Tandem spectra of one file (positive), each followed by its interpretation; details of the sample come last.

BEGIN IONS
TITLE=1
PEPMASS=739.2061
413.0856 100 C21H17O9+
593.1487 75 C27H29O15+
575.1381 52 C27H27O14+
369.0595 24 C19H13O8+
431.0963 19 C21H19O10+
395.0751 12 C21H15O8+
491.1173 10 C23H23O12+
329.0645 10 C17H13O7+
531.1108 8
367.0803 7 C20H15O7+
299.0544 7 C16H11O6+
557.1266 6 C27H25O13+
387.0703 4 C19H15O9+
327.0496 3
385.0904 3
549.1231 3
129.0545 3
315.0497 3
END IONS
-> C33H39O19+; most likely C33H38O19 as [M+H]+. No structure assigned. Estimated probability 0.86. Retention 4.2 min.

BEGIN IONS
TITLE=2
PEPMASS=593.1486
413.0855 100 C21H17O9+
369.0594 42 C19H13O8+
575.1378 26 C27H27O14+ loss of H2O
431.0962 21 C21H19O10+
395.0751 19 C21H15O8+
329.0645 16 C17H13O7+
593.1478 15 precursor
455.0964 13 C23H19O10+
299.0544 11 C16H11O6+
367.0803 10 C20H15O7+
557.1274 9 C27H25O13+ loss of 2 H2O
473.1073 6 C23H21O11+
437.0859 6
531.1118 6 C25H23O13+ loss of C2H6O2
491.1172 6 C23H23O12+
327.0491 5 C17H11O7+
387.0696 5 C19H15O9+
425.0838 5
353.0646 4 C19H13O7+
341.0645 4 C18H13O7+
311.0528 4
323.0543 4 C18H11O6+
END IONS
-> C27H29O15+; most likely C27H28O15 as [M+H]+. No structure assigned. Likely class: Flavonoids. Estimated probability 0.76. Retention 4.2 min.

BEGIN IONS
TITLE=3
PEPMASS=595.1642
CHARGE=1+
439.1014 100
397.0905 79 C21H17O8+
421.0906 55
541.1336 55 C27H25O12+ loss of 3 H2O
559.1440 53 C27H27O13+ loss of 2 H2O
409.0908 49
457.1120 35 C23H21O10+
523.1223 34 C27H23O11+ loss of H8O4
325.0698 33 C18H13O6+
379.0803 32
287.0541 30 C15H11O6+
427.1021 30 C22H19O9+
481.1120 30 C25H21O10+
391.0807 28
415.0995 27
433.1135 26 C21H21O10+
313.0703 21
307.0597 20 C18H11O5+
337.0703 20 C19H13O6+
367.0806 20 C20H15O7+
505.1125 19 C27H21O10+ loss of H10O5
353.0650 17 C19H13O7+
END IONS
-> Ion formula C27H31O15+; adduct and structure open. Estimated probability 1.00. Retention 4.2 min.

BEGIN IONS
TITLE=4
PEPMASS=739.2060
413.0856 100 C21H17O9+
593.1486 91 C27H29O15+
575.1381 57 C27H27O14+
369.0597 26 C19H13O8+
431.0959 20 C21H19O10+
395.0745 12 C21H15O8+
329.0646 11 C17H13O7+
491.1168 10 C23H23O12+
531.1112 9 C25H23O13+
367.0796 7
557.1266 6 C27H25O13+
299.0542 5 C16H11O6+
313.0699 4
385.0906 4 C20H17O8+
387.0696 4
475.1216 3
327.0502 3
315.0482 3
549.1223 3
129.0546 2
311.0543 2
END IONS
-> C33H39O19+; most likely C33H38O19 as [M+H]+. No structure assigned. Estimated probability 0.86. Retention 4.2 min.

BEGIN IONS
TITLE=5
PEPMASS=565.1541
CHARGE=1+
367.0803 100 C20H15O7+
383.0751 75 C20H15O8+
337.0698 52 C19H13O6+
419.0959 35 C20H19O10+
385.0907 28 C20H17O8+
283.0593 28 C16H11O5+
353.0647 26 C19H13O7+
401.0857 24 C20H17O9+
313.0698 21
329.0646 21 C17H13O7+
403.1014 20 C20H19O9+
299.0543 19 C16H11O6+
85.0288 14 C4H5O2+
349.0696 12
71.0497 9 C4H7O+
365.0647 6
129.0544 5 C6H9O3+
321.0747 2
271.0592 2
END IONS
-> [M+H]+ of C26H28O14; a weak lead is O=c1cc(-c2ccc(O)cc2)oc2cc(OC3OC(CO)C(O)C(O)C3O)c(C3OCC(O)C(O)C3O)c(O)c12 or something close to it. Likely class: Flavonoids. Estimated probability 0.51. Retention 4.2 min.

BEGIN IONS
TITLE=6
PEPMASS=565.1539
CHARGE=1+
383.0753 100 C20H15O8+
419.0964 50 C20H19O10+
367.0805 38 C20H15O7+
353.0648 36 C19H13O7+
401.0858 34 C20H17O9+
329.0650 29 C17H13O7+
299.0544 25 C16H11O6+
337.0699 21 C19H13O6+
85.0288 19 C4H5O2+
71.0497 14 C4H7O+
385.0907 13 C20H17O8+
283.0591 10 C16H11O5+
365.0655 9
313.0698 9
129.0545 7 C6H9O3+
403.1017 7 C20H19O9+
349.0699 4
239.0702 3
287.0542 2
END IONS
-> [M+H]+ of C26H28O14; a weak lead is 6-C-[2-O-rhamnopyranosyl-(1''->2')]-xylopyranosylluteolin, CC1OC(OC2C(c3c(O)cc4oc(-c5ccc(O)c(O)c5)cc(=O)c4c3O)OCC(O)C2O)C(O)C(O)C1O or something close to it. Likely class: Flavonoids. Estimated probability 0.52. Retention 4.2 min.
Ranked candidates for C26H28O14 [M+H]+: CC1OC(OC2C(c3c(O)cc4oc(-c5ccc(O)c(O)c5)cc(=O)c4c3O)OC(CO)C2O)C(O)C(O)C1O 0.06 | 6-C-[2-O-rhamnopyranosyl-(1''->2')]-xylopyranosylluteolin, CC1OC(OC2C(c3c(O)cc4oc(-c5ccc(O)c(O)c5)cc(=O)c4c3O)OCC(O)C2O)C(O)C(O)C1O 0.04 | not listed 0.90

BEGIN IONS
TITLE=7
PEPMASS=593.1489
413.0852 100 C21H17O9+
395.0749 49 C21H15O8+
431.0956 40 C21H19O10+
455.0959 38 C23H19O10+
575.1379 36 C27H27O14+ loss of H2O
557.1277 31 C27H25O13+ loss of 2 H2O
299.0539 22 C16H11O6+
473.1065 21 C23H21O11+
437.0857 21
425.0861 18 C22H17O9+
353.0645 17 C19H13O7+
369.0595 16 C19H13O8+
539.1165 14 C27H23O12+ loss of 3 H2O
367.0802 14 C20H15O7+
497.1075 14 C25H21O11+ loss of C2H8O4
443.0970 12 C22H19O10+
341.0646 12 C18H13O7+
411.0692 10
323.0540 10 C18H11O6+
407.0742 10
521.1071 10 C27H21O11+ loss of H8O4
311.0536 9
END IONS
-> C27H29O15+; most likely C27H28O15 as [M+H]+. No structure assigned. Estimated probability 0.76. Retention 4.2 min.

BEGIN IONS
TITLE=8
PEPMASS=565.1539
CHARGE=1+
239.0698 100 C15H11O3+
383.0751 54 C20H15O8+
85.0288 33 C4H5O2+
419.0933 30
71.0497 22 C4H7O+
257.0801 22 C15H13O4+
353.0647 20 C19H13O7+
401.0833 18
329.0650 17 C17H13O7+
299.0544 16 C16H11O6+
129.0546 12 C6H9O3+
211.0753 11 C14H11O2+
367.0802 11 C20H15O7+
337.0712 7 C19H13O6+
365.0632 5
403.1021 5 C20H19O9+
385.0900 5
313.0713 4
283.0583 4
END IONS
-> C26H29O14+; most likely C26H28O14 as [M+H]+. No structure assigned. Likely class: Flavonoids. Estimated probability 0.87. Retention 4.2 min.

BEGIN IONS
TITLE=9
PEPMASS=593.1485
413.0852 100 C21H17O9+
395.0750 56 C21H15O8+
455.0965 50 C23H19O10+
575.1376 50 C27H27O14+ loss of H2O
557.1268 46 C27H25O13+ loss of 2 H2O
431.0957 43 C21H19O10+
425.0852 34 C22H17O9+
473.1066 29 C23H21O11+
437.0857 28
497.1077 24 C25H21O11+ loss of C2H8O4
369.0592 22 C19H13O8+
299.0546 19 C16H11O6+
353.0648 19 C19H13O7+
539.1174 19 C27H23O12+ loss of 3 H2O
443.0957 17 C22H19O10+
323.0540 16 C18H11O6+
521.1067 14 C27H21O11+ loss of H8O4
367.0802 14 C20H15O7+
341.0653 13 C18H13O7+
479.0963 12 C25H19O10+
407.0758 12
411.0703 11 C21H15O9+
END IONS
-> C27H29O15+; most likely C27H28O15 as [M+H]+. No structure assigned. Estimated probability 0.76. Retention 4.3 min.

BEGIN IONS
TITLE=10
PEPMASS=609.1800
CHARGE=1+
409.0910 100
453.1170 88
367.0803 70 C20H15O7+
343.0806 69 C18H15O7+
555.1490 58 C28H27O12+ loss of 3 H2O
435.1068 58
471.1280 55 C24H23O10+
511.1228 48 C26H23O11+ loss of C2H10O4
313.0699 40
427.1014 38 C22H19O9+
463.1224 36 C22H23O11+
445.1128 35 C22H21O10+
573.1592 34 C28H29O13+ loss of 2 H2O
397.0901 33 C21H17O8+
379.0807 27
439.1017 27
529.1332 24 C26H25O12+ loss of C2H8O3
385.0904 23 C20H17O8+
493.1124 21 C26H21O10+
391.0802 20
85.0288 20 C4H5O2+
537.1378 20 C28H25O11+ loss of H8O4
END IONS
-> C28H33O15+; most likely C28H32O15 as [M+H]+. No structure assigned. This scan alone may not settle the call. Estimated probability 0.74. Retention 4.3 min.

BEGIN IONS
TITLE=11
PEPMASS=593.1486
413.0855 100 C21H17O9+
369.0594 38 C19H13O8+
431.0962 31 C21H19O10+
395.0753 22 C21H15O8+
575.1381 16 C27H27O14+ loss of H2O
299.0544 16 C16H11O6+
557.1276 15 C27H25O13+ loss of 2 H2O
455.0966 14 C23H19O10+
367.0803 14 C20H15O7+
329.0645 11 C17H13O7+
437.0846 8
473.1071 8 C23H21O11+
425.0853 6 C22H17O9+
539.1172 6 C27H23O12+ loss of 3 H2O
497.1057 6 C25H21O11+ loss of C2H8O4
341.0643 6 C18H13O7+
593.1448 6 precursor
443.0964 5 C22H19O10+
327.0501 5 C17H11O7+
323.0540 5 C18H11O6+
311.0548 5 C17H11O6+
353.0648 5 C19H13O7+
END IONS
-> C27H29O15+; most likely C27H28O15 as [M+H]+. No structure assigned. Likely class: Flavonoids. Estimated probability 0.76. Retention 4.3 min.

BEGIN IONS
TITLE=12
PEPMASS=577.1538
397.0909 100 C21H17O8+
379.0804 43 C21H15O7+
559.1436 31 C27H27O13+ loss of H2O
283.0594 25 C16H11O5+
351.0855 17 C20H15O6+
415.1012 17 C21H19O9+
541.1329 17 C27H25O12+ loss of 2 H2O
577.1536 16 precursor
353.0648 11 C19H13O7+
313.0699 7
369.0959 6 C20H17O7+
337.0696 6 C19H13O6+
439.1020 6 C23H19O9+
311.0545 6 C17H11O6+
295.0590 5 C17H11O5+
271.0594 5 C15H11O5+
457.1118 4
445.1126 4
307.0591 3
421.0905 3
323.0909 3
325.0702 3
END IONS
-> C27H29O14+; most likely C27H28O14 as [M+H]+. No structure assigned. Likely class: Flavonoids. Estimated probability 0.76. Retention 4.3 min.

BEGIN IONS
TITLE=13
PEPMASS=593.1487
413.0853 100 C21H17O9+
395.0752 49 C21H15O8+
431.0954 42 C21H19O10+
299.0544 24 C16H11O6+
557.1279 20 C27H25O13+ loss of 2 H2O
575.1389 19 C27H27O14+ loss of H2O
367.0807 19 C20H15O7+
369.0589 14
497.1067 12 C25H21O11+ loss of C2H8O4
425.0851 12 C22H17O9+
353.0636 9
455.0964 8 C23H19O10+
329.0644 8 C17H13O7+
473.1075 8 C23H21O11+
539.1172 7 C27H23O12+ loss of 3 H2O
323.0556 6 C18H11O6+
437.0849 6
407.0765 6
443.0952 6
311.0549 5 C17H11O6+
287.0547 5 C15H11O6+
327.0505 4 C17H11O7+
END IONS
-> C27H29O15+; most likely C27H28O15 as [M+H]+. No structure assigned. Likely class: Flavonoids. Estimated probability 0.76. Retention 4.3 min.

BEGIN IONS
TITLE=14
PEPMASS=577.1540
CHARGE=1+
397.0909 100 C21H17O8+
379.0804 63 C21H15O7+
283.0595 36 C16H11O5+
351.0853 23 C20H15O6+
353.0645 19 C19H13O7+
415.1017 18 C21H19O9+
559.1436 16 C27H27O13+ loss of H2O
541.1331 15 C27H25O12+ loss of 2 H2O
439.1015 12 C23H19O9+
313.0702 11
337.0702 11 C19H13O6+
295.0589 10 C17H11O5+
311.0536 9
335.0910 8 C20H15O5+
421.0897 8
325.0702 8 C18H13O6+
369.0973 8 C20H17O7+
577.1508 8 precursor
307.0596 7 C18H11O5+
271.0594 6 C15H11O5+
409.0903 5 C22H17O8+
309.0756 5 C18H13O5+
END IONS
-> C27H29O14+; most likely C27H28O14 as [M+H]+. No structure assigned. Likely class: Flavonoids. Estimated probability 0.76. Retention 4.3 min.

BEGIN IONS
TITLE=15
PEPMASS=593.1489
413.0849 100
431.0954 49
395.0745 39 C21H15O8+
557.1280 20 C27H25O13+ loss of 2 H2O
497.1068 20 C25H21O11+ loss of C2H8O4
575.1385 19 C27H27O14+ loss of H2O
425.0858 19 C22H17O9+
299.0543 19 C16H11O6+
473.1069 14 C23H21O11+
367.0804 14 C20H15O7+
353.0642 11 C19H13O7+
369.0583 11
455.0966 11 C23H19O10+
407.0747 10
539.1175 10 C27H23O12+ loss of 3 H2O
527.1177 8 C26H23O12+ loss of CH6O3
443.0962 8 C22H19O10+
323.0539 8 C18H11O6+
521.1082 7 C27H21O11+ loss of H8O4
509.1071 6 C26H21O11+ loss of CH8O4
311.0536 6
329.0649 6 C17H13O7+
END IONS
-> C27H29O15+; most likely C27H28O15 as [M+H]+. No structure assigned. Likely class: Flavonoids. Estimated probability 0.76. Retention 4.4 min.

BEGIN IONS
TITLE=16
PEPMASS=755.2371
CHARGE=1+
397.0908 100 C21H17O8+
379.0802 73 C21H15O7+
559.1433 65 C27H27O13+
541.1330 59
577.1539 49 C27H29O14+
351.0853 42 C20H15O6+
461.1066 41 C22H21O11+
299.0544 37 C16H11O6+
573.1586 33 C28H29O13+
411.1064 23 C22H19O8+
283.0594 20 C16H11O5+
85.0288 18 C4H5O2+
393.0953 18 C22H17O7+
301.0699 14 C16H13O6+
71.0497 13 C4H7O+
591.1688 13 C28H31O14+
513.1381 12 C26H25O11+
313.0704 11
609.1805 11 C28H33O15+
445.1129 10 C22H21O10+
415.1003 9
311.0544 9 C17H11O6+
END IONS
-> [M+H]+ of C34H42O19; a weak lead is COc1cc2oc(-c3ccc(OC4OC(CO)C(O)C(O)C4O)cc3)cc(=O)c2c(O)c1C1OC(CO)C(O)C(O)C1OC1OC(C)C(O)C(O)C1O or something close to it. Estimated probability 0.51. Retention 4.4 min.

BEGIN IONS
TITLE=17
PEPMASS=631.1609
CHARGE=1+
485.1042 100 C22H22NaO11+
631.1616 93 precursor
467.0937 65 C22H20NaO10+
365.0624 10 C18H14NaO7+
395.0726 9 C19H16NaO8+
449.0832 7 C22H18NaO9+
511.1200 4 C24H24NaO11+
335.0507 3
613.1534 2
END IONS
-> [M+Na]+ of C28H32O15; a weak lead is COc1cc(-c2cc(=O)c3c(O)c(C4OC(CO)C(O)C(O)C4OC4OC(C)C(O)C(O)C4O)c(O)cc3o2)ccc1O or something close to it. Likely class: Flavonoids. Estimated probability 0.53. Retention 4.4 min.
Ranked candidates for C28H32O15 [M+Na]+: COc1cc(-c2cc(=O)c3c(O)c(C4OC(CO)C(O)C(O)C4OC4OC(C)C(O)C(O)C4O)c(O)cc3o2)ccc1O 0.10 | not listed 0.90

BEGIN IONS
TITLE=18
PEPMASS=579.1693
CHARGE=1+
399.1066 100 C21H19O8+
381.0961 57 C21H17O7+
355.0804 49 C19H15O7+
417.1170 47 C21H21O9+
313.0697 29
343.0804 28 C18H15O7+
337.0698 25 C19H13O6+
299.0542 17 C16H11O6+
287.0544 16 C15H11O6+
325.0699 5 C18H13O6+
363.0862 3
85.0287 3
339.0860 3
323.0550 2
END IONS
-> [M+H]+ of C27H30O14; a weak lead is Farobin a, CC1OC(c2c(OC3OC(CO)C(O)C(O)C3O)cc3oc(-c4ccc(O)c(O)c4)cc(=O)c3c2O)CC(O)C1O or something close to it. Likely class: Flavonoids. Estimated probability 0.51. Retention 4.4 min.

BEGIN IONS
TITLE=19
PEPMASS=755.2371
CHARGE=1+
397.0909 100 C21H17O8+
559.1434 75 C27H27O13+
379.0805 68 C21H15O7+
541.1337 56
461.1066 50 C22H21O11+
577.1545 48 C27H29O14+
573.1573 43
299.0541 42 C16H11O6+
351.0854 41 C20H15O6+
591.1620 28
411.1065 27 C22H19O8+
609.1785 23
85.0288 22 C4H5O2+
393.0950 21
283.0590 20 C16H11O5+
301.0703 19 C16H13O6+
71.0497 15 C4H7O+
313.0697 15
513.1396 10 C26H25O11+
475.1227 10 C23H23O11+
311.0530 10
323.0902 8 C19H15O5+
END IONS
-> [M+H]+ of C34H42O19; a weak lead is COc1cc2oc(-c3ccc(OC4OC(CO)C(O)C(O)C4O)cc3)cc(=O)c2c(O)c1C1OC(CO)C(O)C(O)C1OC1OC(C)C(O)C(O)C1O or something close to it. Estimated probability 0.51. Retention 4.4 min.

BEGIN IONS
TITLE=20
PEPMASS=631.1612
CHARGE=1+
631.1615 100 precursor
485.1044 68 C22H22NaO11+
467.0945 51 C22H20NaO10+
469.1097 18 C22H22NaO10+
451.0996 14 C22H20NaO9+
365.0630 11 C18H14NaO7+
395.0732 10 C19H16NaO8+
511.1174 7
613.1506 6 C28H30NaO14+ loss of H2O
449.0821 5
268.1642 4
72.0814 4
350.4121 3
407.0749 3 C20H16NaO8+
532.9535 3
494.4935 3
297.3211 2
150.9962 2
103.1137 2
220.8366 2
END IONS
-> [M+Na]+ of C28H32O15; a weak lead is COc1cc(-c2cc(=O)c3c(O)c(C4OC(CO)C(O)C(O)C4OC4OC(C)C(O)C(O)C4O)c(O)cc3o2)ccc1O or something close to it. Likely class: Flavonoids. Estimated probability 0.52. Retention 4.4 min.

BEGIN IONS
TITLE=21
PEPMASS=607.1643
427.1014 100 C22H19O9+
409.0909 52 C22H17O8+
571.1434 50 C28H27O13+ loss of 2 H2O
589.1539 32 C28H29O14+ loss of H2O
313.0699 32
445.1119 27 C22H21O10+
381.0960 20 C21H17O7+
383.0750 15 C20H15O8+
343.0803 9 C18H15O7+
607.1633 9 precursor
545.1278 9 C26H25O13+ loss of C2H6O2
399.1066 7 C21H19O8+
367.0804 6 C20H15O7+
341.0650 5 C18H13O7+
301.0697 5 C16H13O6+
325.0700 5 C18H13O6+
505.1323 5 C24H25O12+
337.0694 5 C19H13O6+
475.1231 4 C23H23O11+
327.0848 3
353.1021 3
543.1486 3
END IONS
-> C28H31O15+; most likely C28H30O15 as [M+H]+. No structure assigned. Likely class: Flavonoids. Estimated probability 0.85. Retention 4.4 min.

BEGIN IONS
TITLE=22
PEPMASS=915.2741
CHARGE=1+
427.1015 100 C22H19O9+
445.1116 61 C22H21O10+
383.0750 57 C20H15O8+
607.1642 26 C28H31O15+
343.0801 21 C18H15O7+
401.0856 14 C20H17O9+
85.0288 13 C4H5O2+
313.0695 11
409.0907 11 C22H17O8+
381.0953 10 C21H17O7+
341.0657 9 C18H13O7+
71.0497 6 C4H7O+
329.0649 5 C17H13O7+
129.0547 5 C6H9O3+
371.0731 5
399.1078 5 C21H19O8+
589.1546 5 C28H29O14+
145.0491 4
353.1005 3
127.0387 3
97.0286 3
545.1274 3
END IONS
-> C40H51O24+; most likely C40H50O24 as [M+H]+. No structure assigned. Likely class: Flavonoids. Estimated probability 0.84. Retention 4.4 min.

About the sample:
Sample origin: Senna alexandrina
Instrument: Orbitrap Fusion
Material: leaf
Setting: botanical garden, adult live plants
Title: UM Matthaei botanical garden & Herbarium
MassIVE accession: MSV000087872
